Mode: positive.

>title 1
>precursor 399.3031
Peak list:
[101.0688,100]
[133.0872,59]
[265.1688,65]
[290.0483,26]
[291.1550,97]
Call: Best ion formula, uncertain: C21H44NaO5+. This ion alone may not settle the call. Eluted at 402 s.

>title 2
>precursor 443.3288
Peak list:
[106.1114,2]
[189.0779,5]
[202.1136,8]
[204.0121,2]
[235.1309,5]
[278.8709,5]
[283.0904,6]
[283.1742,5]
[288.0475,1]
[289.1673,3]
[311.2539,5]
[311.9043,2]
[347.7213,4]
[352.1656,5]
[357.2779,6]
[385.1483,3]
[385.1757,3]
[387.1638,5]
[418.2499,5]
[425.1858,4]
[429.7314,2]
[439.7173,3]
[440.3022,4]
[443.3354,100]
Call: Best ion formula, uncertain: C23H48NaO6+. This ion alone may not settle the call. Eluted at 407 s.

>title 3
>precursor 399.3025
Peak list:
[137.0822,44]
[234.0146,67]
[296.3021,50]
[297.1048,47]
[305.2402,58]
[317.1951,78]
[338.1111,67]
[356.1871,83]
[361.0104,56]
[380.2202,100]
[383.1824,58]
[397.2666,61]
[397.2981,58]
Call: Best ion formula, uncertain: C21H44NaO5+. This ion alone may not settle the call. Eluted at 407 s.

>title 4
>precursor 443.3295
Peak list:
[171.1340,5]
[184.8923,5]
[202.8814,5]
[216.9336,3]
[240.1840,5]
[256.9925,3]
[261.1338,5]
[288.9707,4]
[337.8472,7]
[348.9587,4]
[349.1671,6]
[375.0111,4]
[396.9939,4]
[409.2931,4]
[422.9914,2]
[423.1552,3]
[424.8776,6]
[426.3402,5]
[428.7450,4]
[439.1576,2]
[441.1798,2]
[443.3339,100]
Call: Best ion formula, uncertain: C23H48NaO6+. This ion alone may not settle the call. Eluted at 408 s.

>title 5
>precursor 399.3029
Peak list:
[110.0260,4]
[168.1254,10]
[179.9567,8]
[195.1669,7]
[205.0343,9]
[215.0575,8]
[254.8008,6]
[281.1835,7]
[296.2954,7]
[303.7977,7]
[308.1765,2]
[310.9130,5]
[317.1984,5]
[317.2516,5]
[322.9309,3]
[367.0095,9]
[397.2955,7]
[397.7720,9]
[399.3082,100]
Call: Best ion formula, uncertain: C21H44NaO5+. This ion alone may not settle the call. Eluted at 409 s.

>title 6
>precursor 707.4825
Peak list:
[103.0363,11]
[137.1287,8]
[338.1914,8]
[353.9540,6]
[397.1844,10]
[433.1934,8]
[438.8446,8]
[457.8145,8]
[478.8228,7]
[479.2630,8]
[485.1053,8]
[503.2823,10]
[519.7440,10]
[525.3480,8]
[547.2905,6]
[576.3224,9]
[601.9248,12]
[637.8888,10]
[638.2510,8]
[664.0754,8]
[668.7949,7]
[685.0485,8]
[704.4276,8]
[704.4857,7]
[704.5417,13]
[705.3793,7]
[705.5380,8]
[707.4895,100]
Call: Best ion formula, uncertain: C35H72NaO12+. This ion alone may not settle the call. Eluted at 409 s.

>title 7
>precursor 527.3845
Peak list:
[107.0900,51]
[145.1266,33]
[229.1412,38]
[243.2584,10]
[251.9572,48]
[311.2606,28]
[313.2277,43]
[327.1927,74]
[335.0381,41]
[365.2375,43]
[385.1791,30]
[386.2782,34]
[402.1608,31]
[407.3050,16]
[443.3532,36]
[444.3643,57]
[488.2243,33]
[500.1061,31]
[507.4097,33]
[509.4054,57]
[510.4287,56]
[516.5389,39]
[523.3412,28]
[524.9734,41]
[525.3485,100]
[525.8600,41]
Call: Best ion formula, uncertain: C28H56NaO7+. This ion alone may not settle the call. Eluted at 410 s.

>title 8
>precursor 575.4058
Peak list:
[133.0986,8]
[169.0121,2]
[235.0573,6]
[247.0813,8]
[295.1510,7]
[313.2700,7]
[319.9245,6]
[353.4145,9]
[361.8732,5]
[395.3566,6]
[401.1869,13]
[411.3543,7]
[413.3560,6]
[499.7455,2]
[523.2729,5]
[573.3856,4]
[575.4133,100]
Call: Best ion formula, uncertain: C29H60NaO9+. This ion alone may not settle the call. Eluted at 411 s.

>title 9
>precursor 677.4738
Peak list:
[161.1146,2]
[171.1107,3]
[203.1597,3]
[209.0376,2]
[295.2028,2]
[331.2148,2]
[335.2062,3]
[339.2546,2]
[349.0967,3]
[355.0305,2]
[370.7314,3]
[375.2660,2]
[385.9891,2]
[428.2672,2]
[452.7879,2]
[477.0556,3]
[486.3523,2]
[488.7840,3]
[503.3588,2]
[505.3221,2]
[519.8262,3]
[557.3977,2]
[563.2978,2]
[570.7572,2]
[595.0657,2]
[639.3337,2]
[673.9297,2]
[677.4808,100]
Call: Best ion formula, uncertain: C34H70NaO11+. This ion alone may not settle the call. Eluted at 413 s.

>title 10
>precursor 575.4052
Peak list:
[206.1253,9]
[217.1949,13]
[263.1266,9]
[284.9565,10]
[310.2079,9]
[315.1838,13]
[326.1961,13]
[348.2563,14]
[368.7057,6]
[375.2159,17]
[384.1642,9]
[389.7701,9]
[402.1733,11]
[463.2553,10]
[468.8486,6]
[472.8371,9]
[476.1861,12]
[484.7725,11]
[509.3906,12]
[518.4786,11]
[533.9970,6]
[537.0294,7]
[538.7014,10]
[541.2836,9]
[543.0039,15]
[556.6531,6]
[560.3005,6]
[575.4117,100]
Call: Best ion formula, uncertain: C29H60NaO9+. This ion alone may not settle the call. Eluted at 413 s.

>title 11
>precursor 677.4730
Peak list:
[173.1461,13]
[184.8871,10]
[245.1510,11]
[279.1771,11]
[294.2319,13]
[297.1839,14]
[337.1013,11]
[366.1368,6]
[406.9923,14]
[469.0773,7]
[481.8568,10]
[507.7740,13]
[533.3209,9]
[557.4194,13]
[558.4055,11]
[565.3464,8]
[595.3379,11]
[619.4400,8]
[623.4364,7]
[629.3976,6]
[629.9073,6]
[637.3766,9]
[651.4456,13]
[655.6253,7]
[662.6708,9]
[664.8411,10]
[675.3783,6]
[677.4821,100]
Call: Best ion formula, uncertain: C34H70NaO11+. This ion alone may not settle the call. Eluted at 414 s.

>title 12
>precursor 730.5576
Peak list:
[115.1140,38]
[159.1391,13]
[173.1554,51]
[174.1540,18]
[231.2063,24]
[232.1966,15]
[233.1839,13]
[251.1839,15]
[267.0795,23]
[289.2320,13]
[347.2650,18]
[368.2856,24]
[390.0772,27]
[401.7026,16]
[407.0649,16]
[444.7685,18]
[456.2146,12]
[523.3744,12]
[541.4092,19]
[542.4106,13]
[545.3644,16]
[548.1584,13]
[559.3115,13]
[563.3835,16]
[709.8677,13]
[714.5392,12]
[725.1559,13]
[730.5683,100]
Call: Best ion formula, uncertain: C37H80NO12+. This scan alone may not settle the call. Much of the strong signal is not assigned to this ion. Eluted at 425 s.

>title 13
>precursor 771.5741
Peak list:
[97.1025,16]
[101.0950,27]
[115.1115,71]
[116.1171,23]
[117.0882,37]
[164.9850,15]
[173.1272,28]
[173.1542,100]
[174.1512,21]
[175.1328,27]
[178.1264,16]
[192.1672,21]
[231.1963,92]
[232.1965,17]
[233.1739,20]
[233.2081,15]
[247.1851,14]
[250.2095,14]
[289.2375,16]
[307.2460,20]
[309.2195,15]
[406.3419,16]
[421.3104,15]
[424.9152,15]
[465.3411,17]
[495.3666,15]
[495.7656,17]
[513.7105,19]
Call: Best ion formula, uncertain: C40H83O13+. This scan alone may not settle the call. Confidence 0.60. Eluted at 440 s.
Candidates for C40H82O13 [M+H]+, with the chance of each: 0.08 CCCCOC(C)COC(C)COC(C)COC(C)COC(C)COC(C)COC(C)COC(C)COC(C)COC(C)COC(C)COC(C)CO | 0.07 CCCCOCC(C)OCC(C)OCC(C)OCC(C)OCC(C)OCC(C)OCC(C)OCC(C)OCC(C)OCC(C)OCC(C)OCC(C)O | 0.85 other
Peaks: 465.3411: C24H49O8+ | 421.3104: C29H41O2+ | 309.2195: C22H29O+ | 307.2460: C16H35O5+ | 289.2375: C16H33O4+ | 233.1739: C12H25O4+ | 231.1963: C13H27O3+ | 175.1328: C9H19O3+ | 173.1542: C10H21O2+ | 115.1115: C7H15O+ | 101.0950: C6H13O+ | 97.1025: C7H13+

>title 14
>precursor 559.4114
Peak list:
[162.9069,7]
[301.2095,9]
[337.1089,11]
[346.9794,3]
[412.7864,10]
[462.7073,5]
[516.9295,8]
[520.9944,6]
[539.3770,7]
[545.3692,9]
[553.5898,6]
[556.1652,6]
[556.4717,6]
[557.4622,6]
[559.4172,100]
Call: Best ion formula, uncertain: C29H60NaO8+. This ion alone may not settle the call. Eluted at 458 s.

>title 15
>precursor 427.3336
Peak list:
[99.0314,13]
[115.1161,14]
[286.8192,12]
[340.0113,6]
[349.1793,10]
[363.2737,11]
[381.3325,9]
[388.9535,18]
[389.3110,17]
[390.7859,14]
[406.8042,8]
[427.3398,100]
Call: Best ion formula, uncertain: C23H48NaO5+. This ion alone may not settle the call. Eluted at 461 s.

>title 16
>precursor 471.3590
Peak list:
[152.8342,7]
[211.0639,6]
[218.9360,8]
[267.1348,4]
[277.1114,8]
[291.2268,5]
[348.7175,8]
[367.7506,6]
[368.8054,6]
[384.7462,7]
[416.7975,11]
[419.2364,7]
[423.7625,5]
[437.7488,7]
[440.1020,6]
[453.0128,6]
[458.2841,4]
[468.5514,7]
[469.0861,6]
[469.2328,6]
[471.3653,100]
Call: Best ion formula, uncertain: C25H52NaO6+. This ion alone may not settle the call. Eluted at 462 s.

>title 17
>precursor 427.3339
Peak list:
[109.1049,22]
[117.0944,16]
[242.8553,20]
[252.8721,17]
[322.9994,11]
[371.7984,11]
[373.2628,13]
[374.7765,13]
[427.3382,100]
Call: Ion formula C23H48NaO5+; adduct and structure open. This ion alone may not settle the call. Eluted at 462 s.

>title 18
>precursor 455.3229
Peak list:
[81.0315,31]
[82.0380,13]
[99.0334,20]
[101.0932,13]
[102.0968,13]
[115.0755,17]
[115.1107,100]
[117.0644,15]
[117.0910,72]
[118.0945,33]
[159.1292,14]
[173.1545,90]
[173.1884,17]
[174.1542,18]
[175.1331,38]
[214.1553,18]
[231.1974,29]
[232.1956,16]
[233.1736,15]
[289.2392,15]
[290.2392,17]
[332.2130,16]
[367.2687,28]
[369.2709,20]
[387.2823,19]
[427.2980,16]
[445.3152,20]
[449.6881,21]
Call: By mass alone: 173.1884 C11H25O+, 117.0644 C4H9N2O2+. No formula scored well. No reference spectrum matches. Eluted at 466 s.

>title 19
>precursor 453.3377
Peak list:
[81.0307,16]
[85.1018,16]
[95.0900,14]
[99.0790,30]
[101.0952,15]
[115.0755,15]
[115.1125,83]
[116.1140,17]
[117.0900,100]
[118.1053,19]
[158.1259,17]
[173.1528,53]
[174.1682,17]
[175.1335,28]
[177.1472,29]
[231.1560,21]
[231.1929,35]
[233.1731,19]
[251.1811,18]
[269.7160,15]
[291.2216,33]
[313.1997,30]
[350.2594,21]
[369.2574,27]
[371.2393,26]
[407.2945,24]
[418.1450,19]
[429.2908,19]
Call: Losses from the precursor: C2H6O to 407.2945. By mass alone: 85.1018 C6H13+. No formula scored well. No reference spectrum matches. Eluted at 467 s.

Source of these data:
Sample origin: Homo sapiens
Instrument: maXis
Study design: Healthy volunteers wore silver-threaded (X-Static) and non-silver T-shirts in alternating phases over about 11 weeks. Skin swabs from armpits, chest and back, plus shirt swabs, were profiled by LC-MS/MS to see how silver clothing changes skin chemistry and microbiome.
This injection: time: Week 4; material: skin swab, upper back; clinical group: healthy; method: reverse phase C18, positive ESI, Maxis Impact II
Dataset: Lululemon clothes study
MassIVE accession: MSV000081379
